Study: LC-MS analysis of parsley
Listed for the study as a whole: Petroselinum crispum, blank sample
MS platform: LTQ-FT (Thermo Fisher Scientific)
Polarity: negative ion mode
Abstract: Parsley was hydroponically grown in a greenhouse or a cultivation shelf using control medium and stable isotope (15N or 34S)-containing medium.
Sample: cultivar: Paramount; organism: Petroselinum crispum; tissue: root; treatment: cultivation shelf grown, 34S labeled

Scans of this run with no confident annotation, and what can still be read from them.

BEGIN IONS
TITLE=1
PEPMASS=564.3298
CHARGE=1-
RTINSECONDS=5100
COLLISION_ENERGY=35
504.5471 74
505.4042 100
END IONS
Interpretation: Tentative composition C27H51NO9P-. Another ion of the same compound would help confirm this. Some main peaks are unassigned, so the spectrum may be mixed.

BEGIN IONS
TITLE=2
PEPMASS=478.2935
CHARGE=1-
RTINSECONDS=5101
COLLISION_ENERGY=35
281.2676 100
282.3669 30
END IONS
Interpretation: Tentative composition C23H45NO7P-. A better scan would help confirm this.

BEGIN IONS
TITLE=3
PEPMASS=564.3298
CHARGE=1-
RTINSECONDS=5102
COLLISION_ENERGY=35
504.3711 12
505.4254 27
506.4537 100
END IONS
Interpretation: Tentative composition C27H51NO9P-. Another ion of the same compound would help confirm this. Some main peaks are unassigned, so the spectrum may be mixed.

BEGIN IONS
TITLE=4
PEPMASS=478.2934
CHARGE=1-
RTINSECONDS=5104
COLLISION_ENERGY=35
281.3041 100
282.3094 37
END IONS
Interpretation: Tentative composition C23H45NO7P-. A better scan would help confirm this.

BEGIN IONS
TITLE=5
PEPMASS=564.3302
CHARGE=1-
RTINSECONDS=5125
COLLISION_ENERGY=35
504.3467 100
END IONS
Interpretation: Ion C27H51NO9P-, likely [M+HCOO]- of C26H50NO7P; structure open. Likely class: Glycerophospholipids. A better scan would help confirm this.

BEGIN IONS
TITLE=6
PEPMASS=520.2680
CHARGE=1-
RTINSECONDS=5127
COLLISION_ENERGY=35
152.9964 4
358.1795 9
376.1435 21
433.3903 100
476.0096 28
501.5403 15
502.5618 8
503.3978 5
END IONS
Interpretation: Tentative composition C24H43NO9P-. A better scan would help confirm this. Some main peaks are unassigned, so the spectrum may be mixed. The spectrum may be mixed.

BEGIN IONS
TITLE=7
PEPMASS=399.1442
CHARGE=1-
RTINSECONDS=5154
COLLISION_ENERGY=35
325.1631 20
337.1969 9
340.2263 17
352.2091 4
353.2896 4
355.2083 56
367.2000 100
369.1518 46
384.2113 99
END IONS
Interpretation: Tentative composition C22H23O7-. A better scan would help confirm this. Some main peaks are unassigned, so the spectrum may be mixed.

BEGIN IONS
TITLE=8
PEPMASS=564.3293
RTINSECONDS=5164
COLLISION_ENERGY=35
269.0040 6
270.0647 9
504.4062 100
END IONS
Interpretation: Tentative composition C27H51NO9P-. A better scan would help confirm this. Some main peaks are unassigned, so the spectrum may be mixed.

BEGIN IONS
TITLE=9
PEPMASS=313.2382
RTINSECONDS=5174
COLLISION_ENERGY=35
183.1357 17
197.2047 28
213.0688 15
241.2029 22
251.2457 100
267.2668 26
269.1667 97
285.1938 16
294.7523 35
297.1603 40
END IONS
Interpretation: Tentative composition C18H33O4-. Some main peaks are unassigned, so the spectrum may be mixed.

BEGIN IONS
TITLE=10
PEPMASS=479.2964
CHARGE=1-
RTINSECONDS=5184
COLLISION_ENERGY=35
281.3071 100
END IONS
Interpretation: Tentative composition C23H45NO7P-. What was isolated is the M+1 isotope of that ion.

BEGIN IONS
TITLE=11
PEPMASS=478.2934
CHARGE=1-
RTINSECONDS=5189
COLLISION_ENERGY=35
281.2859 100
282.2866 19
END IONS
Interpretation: Tentatively the lipid LPE 18:1 (C23H46NO7P, [M-H]-). A better scan would help confirm this.
Peak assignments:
  281.2859 C19H37O-

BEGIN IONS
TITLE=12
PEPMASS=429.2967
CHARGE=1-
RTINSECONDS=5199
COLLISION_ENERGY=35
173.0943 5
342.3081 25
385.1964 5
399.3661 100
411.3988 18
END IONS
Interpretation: Tentative composition C22H41N2O6-. A better scan would help confirm this. Some main peaks are unassigned, so the spectrum may be mixed.

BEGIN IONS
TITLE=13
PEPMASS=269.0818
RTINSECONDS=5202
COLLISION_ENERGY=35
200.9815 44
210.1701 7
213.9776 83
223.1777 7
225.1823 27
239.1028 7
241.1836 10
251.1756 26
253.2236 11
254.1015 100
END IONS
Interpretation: Tentative composition C16H13O4-. Some main peaks are unassigned, so the spectrum may be mixed.

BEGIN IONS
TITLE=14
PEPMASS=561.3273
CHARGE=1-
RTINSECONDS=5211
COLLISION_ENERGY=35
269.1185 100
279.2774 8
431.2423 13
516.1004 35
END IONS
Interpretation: Tentative composition C28H49O11-. A better scan would help confirm this.
Candidates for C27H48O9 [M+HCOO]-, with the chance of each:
  CCC(C)(O)CCC(C)C1CC(O)C2(O)C1(C)CCC1C3(C)CCC(O)C(O)C3(O)C(O)C(O)C12O (7%)
  CC(CO)C(O)CCC(C)C1CC(O)C2(O)C1(C)CCC1C3(C)CCC(O)C(O)C3(O)C(O)CC12O (3%)
  none of these (90%)
Peak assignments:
  269.1185 C17H17O3-
  431.2423 C25H35O6-

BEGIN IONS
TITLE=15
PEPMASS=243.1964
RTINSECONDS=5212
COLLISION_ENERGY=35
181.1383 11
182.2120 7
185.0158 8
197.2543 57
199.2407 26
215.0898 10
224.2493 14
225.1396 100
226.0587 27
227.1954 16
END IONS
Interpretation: Tentative composition C14H27O3-. Some main peaks are unassigned, so the spectrum may be mixed.

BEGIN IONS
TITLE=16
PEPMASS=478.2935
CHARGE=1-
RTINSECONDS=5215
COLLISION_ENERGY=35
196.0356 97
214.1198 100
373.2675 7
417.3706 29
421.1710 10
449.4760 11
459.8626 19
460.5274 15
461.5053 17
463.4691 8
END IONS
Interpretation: Tentative composition C23H45NO7P-. Some main peaks are unassigned, so the spectrum may be mixed.

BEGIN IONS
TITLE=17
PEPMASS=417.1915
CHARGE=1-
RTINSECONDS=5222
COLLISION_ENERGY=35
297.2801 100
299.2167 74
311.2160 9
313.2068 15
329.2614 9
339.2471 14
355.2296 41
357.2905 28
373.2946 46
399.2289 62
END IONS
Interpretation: Tentative composition C23H29O7-. A better scan would help confirm this. Some main peaks are unassigned, so the spectrum may be mixed.

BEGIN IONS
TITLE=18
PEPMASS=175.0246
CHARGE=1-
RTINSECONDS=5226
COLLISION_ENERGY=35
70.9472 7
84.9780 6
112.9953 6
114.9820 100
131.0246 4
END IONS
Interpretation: Tentative composition C6H7O6-. A better scan would help confirm this. Some main peaks are unassigned, so the spectrum may be mixed.

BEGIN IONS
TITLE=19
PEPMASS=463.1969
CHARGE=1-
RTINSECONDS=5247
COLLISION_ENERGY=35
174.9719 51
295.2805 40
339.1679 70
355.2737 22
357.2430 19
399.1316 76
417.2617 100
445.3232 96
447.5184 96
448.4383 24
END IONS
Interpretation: Tentative composition C24H31O9-. Another ion of the same compound would help confirm this. Some main peaks are unassigned, so the spectrum may be mixed.

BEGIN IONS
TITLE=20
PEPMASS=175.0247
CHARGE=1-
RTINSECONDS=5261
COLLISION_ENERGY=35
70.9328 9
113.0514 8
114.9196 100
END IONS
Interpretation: Tentative composition C6H7O6-. A better scan would help confirm this. Some main peaks are unassigned, so the spectrum may be mixed.

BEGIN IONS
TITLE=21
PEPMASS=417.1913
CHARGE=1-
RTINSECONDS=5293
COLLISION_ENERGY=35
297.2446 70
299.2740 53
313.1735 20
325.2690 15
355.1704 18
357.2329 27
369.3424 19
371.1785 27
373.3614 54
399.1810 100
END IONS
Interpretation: Tentative composition C23H29O7-. Some main peaks are unassigned, so the spectrum may be mixed.

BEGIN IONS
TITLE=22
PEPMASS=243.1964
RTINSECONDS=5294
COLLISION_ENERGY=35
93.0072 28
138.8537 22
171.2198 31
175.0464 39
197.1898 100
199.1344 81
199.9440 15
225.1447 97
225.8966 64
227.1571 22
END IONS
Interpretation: The ion is C14H27O3-. Some main peaks are unassigned, so the spectrum may be mixed.

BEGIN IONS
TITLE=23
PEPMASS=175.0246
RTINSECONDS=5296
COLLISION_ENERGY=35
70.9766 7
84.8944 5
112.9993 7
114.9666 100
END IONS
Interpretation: Reads as inorganic or metal-containing ion.

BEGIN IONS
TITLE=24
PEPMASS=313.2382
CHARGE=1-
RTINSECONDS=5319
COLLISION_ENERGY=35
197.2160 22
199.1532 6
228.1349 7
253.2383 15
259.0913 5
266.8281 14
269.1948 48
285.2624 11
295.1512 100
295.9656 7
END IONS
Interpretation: Tentative composition C18H33O4-. Some main peaks are unassigned, so the spectrum may be mixed.

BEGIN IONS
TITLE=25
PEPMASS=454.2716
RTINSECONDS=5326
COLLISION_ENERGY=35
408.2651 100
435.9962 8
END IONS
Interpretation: Tentative composition C26H36N3O4-. Likely class: Steroids and steroid derivatives.
Peak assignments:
  408.2651 C25H34N3O2- (loss of CH2O2)

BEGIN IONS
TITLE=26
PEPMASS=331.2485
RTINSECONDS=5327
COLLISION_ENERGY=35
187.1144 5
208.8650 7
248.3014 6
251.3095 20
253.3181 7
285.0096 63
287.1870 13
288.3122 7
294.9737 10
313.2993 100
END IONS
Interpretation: Tentative composition C18H35O5-. Another ion of the same compound would help confirm this. Some main peaks are unassigned, so the spectrum may be mixed.

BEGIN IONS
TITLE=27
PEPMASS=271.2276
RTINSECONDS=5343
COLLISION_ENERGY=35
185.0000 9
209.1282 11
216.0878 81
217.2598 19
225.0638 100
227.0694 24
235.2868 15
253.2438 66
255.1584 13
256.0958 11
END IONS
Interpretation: Tentative composition C16H31O3-. Some main peaks are unassigned, so the spectrum may be mixed.

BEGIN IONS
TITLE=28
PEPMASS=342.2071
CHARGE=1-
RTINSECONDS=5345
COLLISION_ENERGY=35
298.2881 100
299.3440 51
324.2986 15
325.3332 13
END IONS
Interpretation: Tentative composition C21H28NO3-. A better scan would help confirm this. Some main peaks are unassigned, so the spectrum may be mixed.

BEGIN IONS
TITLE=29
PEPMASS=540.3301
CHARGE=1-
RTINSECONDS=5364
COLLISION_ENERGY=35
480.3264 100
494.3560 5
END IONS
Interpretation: Tentative composition C25H51NO9P-. A better scan would help confirm this.

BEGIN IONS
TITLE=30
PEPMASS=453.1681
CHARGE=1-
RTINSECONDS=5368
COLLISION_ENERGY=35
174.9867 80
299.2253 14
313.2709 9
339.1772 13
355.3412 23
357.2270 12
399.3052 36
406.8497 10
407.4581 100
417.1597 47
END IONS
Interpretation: Tentative composition C23H30ClO7-. Another ion of the same compound would help confirm this. Some main peaks are unassigned, so the spectrum may be mixed.

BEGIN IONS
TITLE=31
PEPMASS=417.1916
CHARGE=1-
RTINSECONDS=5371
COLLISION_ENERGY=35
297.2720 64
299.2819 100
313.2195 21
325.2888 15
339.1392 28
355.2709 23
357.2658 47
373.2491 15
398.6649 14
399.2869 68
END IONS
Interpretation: Tentative composition C23H29O7-. A better scan would help confirm this. Some main peaks are unassigned, so the spectrum may be mixed.

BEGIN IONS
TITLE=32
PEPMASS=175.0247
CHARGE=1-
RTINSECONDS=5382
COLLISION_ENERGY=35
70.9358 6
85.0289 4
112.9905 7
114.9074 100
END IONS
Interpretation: Tentative composition C6H7O6-. Some main peaks are unassigned, so the spectrum may be mixed.

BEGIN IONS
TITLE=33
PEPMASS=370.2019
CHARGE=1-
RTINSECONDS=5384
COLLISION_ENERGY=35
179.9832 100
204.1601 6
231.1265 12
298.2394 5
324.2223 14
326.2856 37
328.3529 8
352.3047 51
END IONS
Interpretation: Tentative composition C22H28NO4-. A better scan would help confirm this. Some main peaks are unassigned, so the spectrum may be mixed.

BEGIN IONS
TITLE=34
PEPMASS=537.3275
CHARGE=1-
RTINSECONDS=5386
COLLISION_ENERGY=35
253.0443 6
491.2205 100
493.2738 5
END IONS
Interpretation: Tentative composition C26H49O11-. A better scan would help confirm this. Some main peaks are unassigned, so the spectrum may be mixed.
